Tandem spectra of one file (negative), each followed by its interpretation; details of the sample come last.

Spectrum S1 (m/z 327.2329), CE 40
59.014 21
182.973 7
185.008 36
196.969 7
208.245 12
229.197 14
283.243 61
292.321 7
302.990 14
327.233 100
C22H31O2-; most likely C22H32O2 as [M-H]-. No structure assigned. Likely class: Fatty Acyls. RT = 607 s.
Peak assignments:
  327.233 = C22H31O2- precursor
  283.243 = C21H31-
  229.197 = C17H25-
  59.014 = C2H3O2-

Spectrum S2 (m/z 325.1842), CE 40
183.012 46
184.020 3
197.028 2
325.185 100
[M-H]- of C18H30O3S; a weak lead is 4-dodecan-6-ylbenzenesulfonic acid, CCCCCCC(CCCCC)c1ccc(S(=O)(=O)O)cc1 or something close to it. Likely class: Benzene and substituted derivatives. RT = 596 s.
Chance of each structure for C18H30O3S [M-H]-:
  4-dodecan-3-ylbenzenesulfonic acid, CCCCCCCCCC(CC)c1ccc(S(=O)(=O)O)cc1, p=0.30
  4-dodecan-2-ylbenzenesulfonic acid, CCCCCCCCCCC(C)c1ccc(S(=O)(=O)O)cc1, p=0.09
  4-dodecan-6-ylbenzenesulfonic acid, CCCCCCC(CCCCC)c1ccc(S(=O)(=O)O)cc1, p=0.03
  4-(4,6,8-trimethylnonan-3-yl)benzenesulfonic acid, CCC(c1ccc(S(=O)(=O)O)cc1)C(C)CC(C)CC(C)C, p=0.03
  something else, p=0.55
Peak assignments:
  325.185 = C18H29O3S- precursor
  197.028 = C9H9O3S-
  183.012 = C8H7O3S-

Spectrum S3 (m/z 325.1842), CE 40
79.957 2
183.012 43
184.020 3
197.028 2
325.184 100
[M-H]- of C18H30O3S; a weak lead is 4-dodecan-6-ylbenzenesulfonic acid, CCCCCCC(CCCCC)c1ccc(S(=O)(=O)O)cc1 or something close to it. Likely class: Benzene and substituted derivatives. RT = 589 s.
Chance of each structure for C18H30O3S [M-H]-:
  4-dodecan-3-ylbenzenesulfonic acid, CCCCCCCCCC(CC)c1ccc(S(=O)(=O)O)cc1, p=0.30
  4-dodecan-2-ylbenzenesulfonic acid, CCCCCCCCCCC(C)c1ccc(S(=O)(=O)O)cc1, p=0.09
  4-dodecan-6-ylbenzenesulfonic acid, CCCCCCC(CCCCC)c1ccc(S(=O)(=O)O)cc1, p=0.03
  4-(4,6,8-trimethylnonan-3-yl)benzenesulfonic acid, CCC(c1ccc(S(=O)(=O)O)cc1)C(C)CC(C)CC(C)C, p=0.03
  something else, p=0.55
Peak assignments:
  325.184 = C18H29O3S- precursor
  197.028 = C9H9O3S-
  183.012 = C8H7O3S-

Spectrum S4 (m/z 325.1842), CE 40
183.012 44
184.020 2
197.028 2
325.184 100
[M-H]- of C18H30O3S; a weak lead is 4-dodecan-6-ylbenzenesulfonic acid, CCCCCCC(CCCCC)c1ccc(S(=O)(=O)O)cc1 or something close to it. Likely class: Benzene and substituted derivatives. RT = 607 s.
Chance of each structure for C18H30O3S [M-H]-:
  4-dodecan-3-ylbenzenesulfonic acid, CCCCCCCCCC(CC)c1ccc(S(=O)(=O)O)cc1, p=0.30
  4-dodecan-2-ylbenzenesulfonic acid, CCCCCCCCCCC(C)c1ccc(S(=O)(=O)O)cc1, p=0.09
  4-dodecan-6-ylbenzenesulfonic acid, CCCCCCC(CCCCC)c1ccc(S(=O)(=O)O)cc1, p=0.03
  4-(4,6,8-trimethylnonan-3-yl)benzenesulfonic acid, CCC(c1ccc(S(=O)(=O)O)cc1)C(C)CC(C)CC(C)C, p=0.03
  something else, p=0.55
Peak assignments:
  325.184 = C18H29O3S- precursor
  197.028 = C9H9O3S-
  183.012 = C8H7O3S-

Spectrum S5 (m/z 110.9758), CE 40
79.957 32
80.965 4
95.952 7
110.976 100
[M-H]- of CH4O4S; best candidate, uncertain: Methyl bisulfate, COS(=O)(=O)O. Likely class: Organic sulfuric acids and derivatives. RT = 613 s.
Chance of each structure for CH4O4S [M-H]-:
  Methyl bisulfate, COS(=O)(=O)O, p=0.65
  something else, p=0.35
Peak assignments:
  110.976 = CH3O4S- precursor
  80.965 = HO3S-

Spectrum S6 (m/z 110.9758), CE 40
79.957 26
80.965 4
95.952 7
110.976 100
[M-H]- of CH4O4S; best candidate, uncertain: Methyl bisulfate, COS(=O)(=O)O. Likely class: Organic sulfuric acids and derivatives. RT = 609 s.
Chance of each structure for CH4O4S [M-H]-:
  Methyl bisulfate, COS(=O)(=O)O, p=0.65
  something else, p=0.35
Peak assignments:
  110.976 = CH3O4S- precursor
  80.965 = HO3S-

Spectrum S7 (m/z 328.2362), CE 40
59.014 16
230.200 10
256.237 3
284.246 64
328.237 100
Ion formula C22H31O2-; adduct and structure open. What was isolated is the M+1 isotope of that ion. RT = 597 s

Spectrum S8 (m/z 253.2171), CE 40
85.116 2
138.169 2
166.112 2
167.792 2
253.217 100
Ion formula probably C16H29O2-. RT = 607 s

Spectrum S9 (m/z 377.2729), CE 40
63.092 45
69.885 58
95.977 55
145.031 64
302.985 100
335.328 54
Ion formula probably C23H37O4-. Another ion of the same compound would help confirm this. Some main peaks are unassigned, so the spectrum may be mixed. RT = 620 s

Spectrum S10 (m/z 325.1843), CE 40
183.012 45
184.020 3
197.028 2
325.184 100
[M-H]- of C18H30O3S; a weak lead is 4-dodecan-6-ylbenzenesulfonic acid, CCCCCCC(CCCCC)c1ccc(S(=O)(=O)O)cc1 or something close to it. Likely class: Benzene and substituted derivatives. RT = 614 s.
Chance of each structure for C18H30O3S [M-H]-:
  4-dodecan-3-ylbenzenesulfonic acid, CCCCCCCCCC(CC)c1ccc(S(=O)(=O)O)cc1, p=0.30
  4-dodecan-2-ylbenzenesulfonic acid, CCCCCCCCCCC(C)c1ccc(S(=O)(=O)O)cc1, p=0.09
  4-dodecan-6-ylbenzenesulfonic acid, CCCCCCC(CCCCC)c1ccc(S(=O)(=O)O)cc1, p=0.03
  4-(4,6,8-trimethylnonan-3-yl)benzenesulfonic acid, CCC(c1ccc(S(=O)(=O)O)cc1)C(C)CC(C)CC(C)C, p=0.03
  something else, p=0.55
Peak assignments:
  325.184 = C18H29O3S- precursor
  197.028 = C9H9O3S-
  183.012 = C8H7O3S-

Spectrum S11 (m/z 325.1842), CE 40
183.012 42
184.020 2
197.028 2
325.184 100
[M-H]- of C18H30O3S; a weak lead is 4-dodecan-6-ylbenzenesulfonic acid, CCCCCCC(CCCCC)c1ccc(S(=O)(=O)O)cc1 or something close to it. Likely class: Benzene and substituted derivatives. RT = 611 s.
Chance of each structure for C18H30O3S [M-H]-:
  4-dodecan-3-ylbenzenesulfonic acid, CCCCCCCCCC(CC)c1ccc(S(=O)(=O)O)cc1, p=0.30
  4-dodecan-2-ylbenzenesulfonic acid, CCCCCCCCCCC(C)c1ccc(S(=O)(=O)O)cc1, p=0.09
  4-dodecan-6-ylbenzenesulfonic acid, CCCCCCC(CCCCC)c1ccc(S(=O)(=O)O)cc1, p=0.03
  4-(4,6,8-trimethylnonan-3-yl)benzenesulfonic acid, CCC(c1ccc(S(=O)(=O)O)cc1)C(C)CC(C)CC(C)C, p=0.03
  something else, p=0.55
Peak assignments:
  325.184 = C18H29O3S- precursor
  197.028 = C9H9O3S-
  183.012 = C8H7O3S-

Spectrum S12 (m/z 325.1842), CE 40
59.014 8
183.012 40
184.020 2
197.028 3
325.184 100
[M-H]- of C18H30O3S; a weak lead is 4-dodecan-6-ylbenzenesulfonic acid, CCCCCCC(CCCCC)c1ccc(S(=O)(=O)O)cc1 or something close to it. Likely class: Benzene and substituted derivatives. RT = 603 s.
Chance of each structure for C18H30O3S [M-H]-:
  4-dodecan-3-ylbenzenesulfonic acid, CCCCCCCCCC(CC)c1ccc(S(=O)(=O)O)cc1, p=0.30
  4-dodecan-2-ylbenzenesulfonic acid, CCCCCCCCCCC(C)c1ccc(S(=O)(=O)O)cc1, p=0.09
  4-dodecan-6-ylbenzenesulfonic acid, CCCCCCC(CCCCC)c1ccc(S(=O)(=O)O)cc1, p=0.03
  4-(4,6,8-trimethylnonan-3-yl)benzenesulfonic acid, CCC(c1ccc(S(=O)(=O)O)cc1)C(C)CC(C)CC(C)C, p=0.03
  something else, p=0.55
Peak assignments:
  325.184 = C18H29O3S- precursor
  197.028 = C9H9O3S-
  183.012 = C8H7O3S-
  59.014 = C2H3O2-

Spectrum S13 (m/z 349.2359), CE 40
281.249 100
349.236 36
Ion formula probably C19H34NaO4-. Another ion of the same compound would help confirm this. RT = 620 s.
Peak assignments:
  349.236 = C19H34NaO4- precursor
  281.249 = C18H33O2-

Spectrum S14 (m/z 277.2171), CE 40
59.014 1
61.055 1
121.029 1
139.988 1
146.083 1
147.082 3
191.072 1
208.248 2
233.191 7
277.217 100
C18H29O2-; most likely C18H30O2 as [M-H]-. No structure assigned. RT = 591 s.
Peak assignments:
  277.217 = C18H29O2- precursor
  233.191 = C16H25O-
  147.082 = C10H11O-
  121.029 = C7H5O2-
  59.014 = C2H3O2-

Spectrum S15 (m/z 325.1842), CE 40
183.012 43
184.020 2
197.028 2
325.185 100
[M-H]- of C18H30O3S; a weak lead is 4-dodecan-6-ylbenzenesulfonic acid, CCCCCCC(CCCCC)c1ccc(S(=O)(=O)O)cc1 or something close to it. Likely class: Benzene and substituted derivatives. RT = 618 s.
Chance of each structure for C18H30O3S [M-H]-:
  4-dodecan-3-ylbenzenesulfonic acid, CCCCCCCCCC(CC)c1ccc(S(=O)(=O)O)cc1, p=0.30
  4-dodecan-2-ylbenzenesulfonic acid, CCCCCCCCCCC(C)c1ccc(S(=O)(=O)O)cc1, p=0.09
  4-dodecan-6-ylbenzenesulfonic acid, CCCCCCC(CCCCC)c1ccc(S(=O)(=O)O)cc1, p=0.03
  4-(4,6,8-trimethylnonan-3-yl)benzenesulfonic acid, CCC(c1ccc(S(=O)(=O)O)cc1)C(C)CC(C)CC(C)C, p=0.03
  something else, p=0.55
Peak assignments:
  325.185 = C18H29O3S- precursor
  197.028 = C9H9O3S-
  183.012 = C8H7O3S-

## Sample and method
Source: Mus musculus
MS platform: Thermo Q Exactive HF hybrid Orbitrap
Material: brown adipose tissue
Method: negative mode, BEH C18
Time: 2 days
Treatment: room temperature control 23 C
Genotype: wild type
Dataset: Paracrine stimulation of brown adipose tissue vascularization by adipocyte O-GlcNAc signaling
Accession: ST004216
